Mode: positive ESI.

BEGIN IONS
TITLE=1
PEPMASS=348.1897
84.0808 193 C5H10N+
86.0978 216
116.0693 312
122.0270 93
129.1011 164
130.0860 185 C6H12NO2+
135.0702 104
136.0761 487 C8H10NO+
143.0867 116
147.1132 144 C6H15N2O2+
157.0991 138
160.0430 115
160.0764 99 C10H10NO+
169.0619 153 C10H10NaO+
178.0865 153 C10H12NO2+
192.0453 92
201.1257 474 C12H18NaO+
205.0971 122 C11H13N2O2+
207.1089 125
211.0728 93
223.1071 999 C11H15N2O3+
229.1194 150 C13H18NaO2+
233.0915 106
251.1038 161
260.2051 124
346.1891 102
346.2066 98
348.1880 346 C16H27N3NaO4+ precursor
END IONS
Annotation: C16H27N3NaO4+; most likely C16H27N3O4 as [M+Na]+. No structure assigned. This ion alone may not settle the call. Estimated probability 0.70. Retention time: 129 s.

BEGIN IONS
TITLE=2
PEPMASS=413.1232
97.0282 204 C5H5O2+
116.0698 107 C5H10NO2+
119.0323 75
130.0501 137 C5H8NO3+
136.0629 999 C7H8N2O+•
137.0652 51
162.0217 88 C5H8NO3S+
167.0403 55
173.0922 52 C7H13N2O3+
185.0927 41 C8H13N2O3+
193.0876 47
195.0834 53
199.1156 47
200.0405 37
202.0815 47 C7H12N3O4+
215.1359 163
219.1201 40
223.1070 36
230.1144 73 C9H16N3O4+
242.0535 53
260.0562 58
272.1609 100
278.0710 111 C11H12N5O2S+
282.1109 38
300.1560 52
394.1262 45
411.1934 150
413.1226 484 C15H21N6O6S+ precursor
END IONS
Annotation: C15H21N6O6S+; most likely C15H20N6O6S as [M+H]+. No structure assigned. Class: 5'-deoxyribonucleosides. A better scan would help confirm this. Estimated probability 0.93. Retention time: 102 s.
Possible structures for C15H20N6O6S [M+H]+ (probability): CC(=O)NC(CSCC1OC(n2cnc3c(N)ncnc32)C(O)C1O)C(=O)O (in silico) (0.19); something else (0.81)

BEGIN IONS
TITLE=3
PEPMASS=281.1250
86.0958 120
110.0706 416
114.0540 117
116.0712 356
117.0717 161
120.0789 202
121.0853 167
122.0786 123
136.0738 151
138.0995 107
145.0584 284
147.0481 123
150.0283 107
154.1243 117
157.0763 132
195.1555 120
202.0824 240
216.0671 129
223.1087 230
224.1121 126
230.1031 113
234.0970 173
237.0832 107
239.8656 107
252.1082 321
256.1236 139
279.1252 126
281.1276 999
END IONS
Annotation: Low-mass fragments fit 157.0763 C10H9N2+, 116.0712 C5H10NO2+. No formula scored well. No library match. Retention time: 126 s.

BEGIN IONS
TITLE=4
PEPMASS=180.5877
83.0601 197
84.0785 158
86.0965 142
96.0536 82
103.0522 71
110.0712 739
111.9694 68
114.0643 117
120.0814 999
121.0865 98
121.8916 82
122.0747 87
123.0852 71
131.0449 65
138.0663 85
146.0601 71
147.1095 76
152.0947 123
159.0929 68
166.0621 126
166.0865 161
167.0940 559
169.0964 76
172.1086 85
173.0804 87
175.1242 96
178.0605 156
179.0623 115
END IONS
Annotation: No formula scored well. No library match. Retention time: 127 s.

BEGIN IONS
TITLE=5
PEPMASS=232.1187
86.0963 175 C5H12N+
87.0448 101 C4H7O2+
99.0730 42
101.0645 48
102.0568 40
110.0700 65
115.0388 272 C5H7O3+
116.0714 53 C5H10NO2+
118.0833 150
122.0289 62
128.0549 58
129.1080 40
133.0609 41
136.0734 61
140.1087 46
144.0688 41
147.1098 62
163.0894 41
168.1034 629
173.1313 80
183.0474 40
186.1125 349 C9H16NO3+ loss of CH2O2
196.0974 202 C10H14NO3+ loss of 2 H2O
209.0768 50
214.1074 999 C10H16NO4+ loss of H2O
215.1457 50
222.1052 42
232.1190 569 C10H18NO5+ precursor
END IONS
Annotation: Ion formula probably C10H18NO5+. Estimated probability 0.90. Retention time: 128 s.

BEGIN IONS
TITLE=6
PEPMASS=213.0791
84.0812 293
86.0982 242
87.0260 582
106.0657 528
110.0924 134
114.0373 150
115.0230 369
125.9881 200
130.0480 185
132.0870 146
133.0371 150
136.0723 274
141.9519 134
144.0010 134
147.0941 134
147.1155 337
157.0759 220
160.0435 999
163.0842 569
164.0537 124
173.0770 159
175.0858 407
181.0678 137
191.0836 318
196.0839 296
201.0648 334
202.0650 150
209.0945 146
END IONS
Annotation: Low-mass fragments fit 106.0657 C7H8N+, 84.0812 C5H10N+. No formula scored well. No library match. Retention time: 121 s.

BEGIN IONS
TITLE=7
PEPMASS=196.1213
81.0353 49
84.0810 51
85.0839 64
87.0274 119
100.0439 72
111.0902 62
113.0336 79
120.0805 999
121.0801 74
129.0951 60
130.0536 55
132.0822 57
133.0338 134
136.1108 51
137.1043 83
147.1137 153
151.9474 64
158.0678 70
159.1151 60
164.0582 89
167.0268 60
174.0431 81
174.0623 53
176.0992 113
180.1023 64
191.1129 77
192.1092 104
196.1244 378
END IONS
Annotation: Low-mass fragments fit 120.0805 C8H10N+. No formula scored well. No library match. Retention time: 139 s.

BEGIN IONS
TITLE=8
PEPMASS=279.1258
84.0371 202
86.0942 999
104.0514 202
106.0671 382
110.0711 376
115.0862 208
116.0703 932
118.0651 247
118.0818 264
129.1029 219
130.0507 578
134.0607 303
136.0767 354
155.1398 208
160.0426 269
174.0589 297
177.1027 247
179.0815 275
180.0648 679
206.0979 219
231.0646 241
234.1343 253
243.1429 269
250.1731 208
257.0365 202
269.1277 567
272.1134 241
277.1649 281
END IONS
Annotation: Low-mass fragments fit 118.0651 C8H8N+, 115.0862 C5H11N2O+, 110.0711 C5H8N3+. No formula scored well. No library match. Retention time: 129 s.

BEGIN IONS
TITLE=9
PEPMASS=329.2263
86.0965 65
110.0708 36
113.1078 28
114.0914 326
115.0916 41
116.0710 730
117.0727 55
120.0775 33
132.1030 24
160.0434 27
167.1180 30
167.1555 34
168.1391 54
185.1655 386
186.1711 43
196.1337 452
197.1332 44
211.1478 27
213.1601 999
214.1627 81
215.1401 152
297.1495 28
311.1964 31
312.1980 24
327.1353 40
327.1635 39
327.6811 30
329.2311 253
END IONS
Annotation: C16H30N3O4+; most likely C16H29N3O4 as [M+H]+. No structure assigned. What was isolated is the M+1 isotope of that ion. Estimated probability 0.90. Retention time: 125 s.

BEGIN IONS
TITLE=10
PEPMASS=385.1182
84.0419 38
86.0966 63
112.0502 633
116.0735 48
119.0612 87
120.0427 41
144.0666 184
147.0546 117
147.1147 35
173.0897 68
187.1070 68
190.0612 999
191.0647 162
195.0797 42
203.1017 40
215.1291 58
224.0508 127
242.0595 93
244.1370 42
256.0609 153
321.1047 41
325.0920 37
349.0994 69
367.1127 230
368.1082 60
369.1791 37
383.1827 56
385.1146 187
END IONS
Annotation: Low-mass fragments fit 112.0502 C4H6N3O+, 86.0966 C5H12N+. No formula scored well. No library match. Retention time: 108 s.

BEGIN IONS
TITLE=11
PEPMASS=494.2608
84.0426 73
86.0964 389 C5H12N+
101.0696 143
106.0504 168 C3H8NO3+
120.0811 498 C8H10N+
131.1164 88
136.0759 242 C8H10NO+
159.0946 73
171.0771 119 C7H11N2O3+
174.0589 104
181.0979 73 C9H13N2O2+
216.0985 394 C8H14N3O4+
217.0829 310 C8H13N2O5+
217.1148 78
233.1648 261 C14H21N2O+
234.1097 782
234.1687 101
242.1498 93 C11H20N3O3+
261.1575 180
262.1577 91
274.0912 126 C9H14N4O6+•
334.2042 77
389.2194 633 C20H29N4O4+
452.2306 118
492.1957 111
492.2499 91
492.7162 82
494.2603 999 C23H36N5O7+ precursor
END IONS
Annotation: Ion formula probably C23H36N5O7+. Class: Polypeptides. Estimated probability 0.88. Retention time: 125 s.

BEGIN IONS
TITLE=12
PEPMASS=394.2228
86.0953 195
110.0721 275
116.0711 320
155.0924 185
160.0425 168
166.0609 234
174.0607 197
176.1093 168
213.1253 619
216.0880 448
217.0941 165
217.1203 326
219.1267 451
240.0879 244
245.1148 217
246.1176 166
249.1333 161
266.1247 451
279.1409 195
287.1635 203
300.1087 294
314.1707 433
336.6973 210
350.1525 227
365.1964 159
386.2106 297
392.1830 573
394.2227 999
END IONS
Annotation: Low-mass fragments fit 155.0924 C6H11N4O+, 116.0711 C5H10NO2+. No formula scored well. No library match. Retention time: 140 s.

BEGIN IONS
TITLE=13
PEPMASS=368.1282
106.0653 272 C7H8N+
110.0701 63
114.0375 61 C5H8NS+
116.0742 73
120.0821 70
130.0677 72 C6H12NS+
147.0922 74 C9H11N2+
160.0436 340 C6H10NO2S+
163.0876 109 C9H11N2O+
174.0576 72 C7H12NO2S+
175.0885 86
189.0693 129
191.0817 329 C10H11N2O2+
201.0650 106 C11H9N2O2+
208.1082 763 C10H14N3O2+
209.1063 63
219.1497 62 C13H19N2O+
229.1548 119
247.1438 69 C14H19N2O2+
259.0695 117
307.1087 228
324.1382 999 C15H22N3O3S+ loss of CO2
325.1404 132
333.0902 401 C16H17N2O4S+ loss of H2O + NH3
334.0935 92
366.1747 161
366.2075 196
368.1288 283 C16H22N3O5S+ precursor
END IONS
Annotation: Ion formula probably C16H22N3O5S+. This spectrum alone may not be enough to confirm it. Estimated probability 0.50. Retention time: 127 s.
Possible structures for C16H21N3O5S [M+H]+ (probability): CC1(C)SC(C(NC(=O)C(N)c2ccccc2)C(=O)O)NC1C(=O)O (0.21); something else (0.79)

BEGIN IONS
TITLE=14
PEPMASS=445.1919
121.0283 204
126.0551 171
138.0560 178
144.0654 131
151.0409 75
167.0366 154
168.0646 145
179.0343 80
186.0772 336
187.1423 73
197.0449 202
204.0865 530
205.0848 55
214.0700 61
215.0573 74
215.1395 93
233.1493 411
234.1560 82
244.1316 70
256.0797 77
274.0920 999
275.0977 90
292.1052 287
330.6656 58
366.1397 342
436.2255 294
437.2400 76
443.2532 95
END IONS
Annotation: Low-mass fragments fit 144.0654 C6H10NO3+, 126.0551 C6H8NO2+. No formula scored well. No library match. Retention time: 108 s.

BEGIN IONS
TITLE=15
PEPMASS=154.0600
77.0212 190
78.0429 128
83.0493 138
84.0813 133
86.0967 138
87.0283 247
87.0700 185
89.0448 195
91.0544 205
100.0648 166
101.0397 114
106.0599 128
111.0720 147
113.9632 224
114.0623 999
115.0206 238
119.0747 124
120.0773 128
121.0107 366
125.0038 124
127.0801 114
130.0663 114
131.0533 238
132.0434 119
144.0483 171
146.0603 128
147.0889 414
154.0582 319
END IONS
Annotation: Low-mass fragments fit 83.0493 C5H7O+. No formula scored well. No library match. Retention time: 123 s.

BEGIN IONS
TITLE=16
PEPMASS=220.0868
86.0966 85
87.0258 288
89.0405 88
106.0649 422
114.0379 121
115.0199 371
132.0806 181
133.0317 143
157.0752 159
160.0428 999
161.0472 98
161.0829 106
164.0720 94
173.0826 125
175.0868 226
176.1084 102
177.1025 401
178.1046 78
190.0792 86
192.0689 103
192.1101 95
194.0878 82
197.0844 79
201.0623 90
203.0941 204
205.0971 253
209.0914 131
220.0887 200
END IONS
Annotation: Low-mass fragments fit 132.0806 C9H10N+, 106.0649 C7H8N+, 86.0966 C5H12N+. No formula scored well. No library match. Retention time: 133 s.

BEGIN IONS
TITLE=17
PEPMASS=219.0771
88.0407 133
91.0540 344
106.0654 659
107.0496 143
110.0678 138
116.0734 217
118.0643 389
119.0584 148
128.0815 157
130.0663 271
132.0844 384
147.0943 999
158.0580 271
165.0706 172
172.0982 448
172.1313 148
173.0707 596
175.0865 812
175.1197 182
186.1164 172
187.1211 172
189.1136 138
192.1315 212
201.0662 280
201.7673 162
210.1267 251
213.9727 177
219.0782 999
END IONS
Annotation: Mass differences fit H2O to 201.0662, CO2 to 175.0865, CH2O2 to 173.0707. Low-mass fragments fit 128.0815 C5H10N3O+, 107.0496 C7H7O+, 106.0654 C7H8N+, 91.0540 C7H7+. No formula scored well. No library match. Retention time: 115 s.

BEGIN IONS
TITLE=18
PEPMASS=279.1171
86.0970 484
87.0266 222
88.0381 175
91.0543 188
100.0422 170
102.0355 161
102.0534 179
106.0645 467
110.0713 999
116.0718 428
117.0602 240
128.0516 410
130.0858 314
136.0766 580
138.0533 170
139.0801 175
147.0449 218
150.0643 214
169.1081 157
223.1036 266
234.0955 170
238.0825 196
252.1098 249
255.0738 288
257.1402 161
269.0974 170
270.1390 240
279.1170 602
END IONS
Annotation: Mass differences fit CH3NO to 234.0955. Low-mass fragments fit 169.1081 C7H13N4O+, 110.0713 C5H8N3+, 91.0543 C7H7+, 86.0970 C5H12N+. No formula scored well. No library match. Retention time: 124 s.

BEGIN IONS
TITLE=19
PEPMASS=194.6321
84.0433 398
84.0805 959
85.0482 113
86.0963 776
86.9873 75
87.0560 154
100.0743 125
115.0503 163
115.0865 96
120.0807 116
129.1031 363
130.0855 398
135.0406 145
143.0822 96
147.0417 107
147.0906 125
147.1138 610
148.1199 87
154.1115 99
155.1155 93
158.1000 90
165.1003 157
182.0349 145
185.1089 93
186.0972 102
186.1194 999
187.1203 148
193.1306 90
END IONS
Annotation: No formula scored well. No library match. Retention time: 108 s.

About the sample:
Organism or sample type: Mus musculus
MS platform: maXis
Study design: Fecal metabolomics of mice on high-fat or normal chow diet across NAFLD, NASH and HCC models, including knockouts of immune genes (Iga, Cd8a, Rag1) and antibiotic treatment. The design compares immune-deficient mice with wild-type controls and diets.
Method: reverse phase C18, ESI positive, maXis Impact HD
Time: 6 months
Antibiotics: ampicillin, vancomycin, neomycin, metronidazole
Strain: C57Bl/6
Extract: ethanol-water (9:1)
Health: NASH, obesity, ABX
Treatment: high-fat diet
Material: feces
Project: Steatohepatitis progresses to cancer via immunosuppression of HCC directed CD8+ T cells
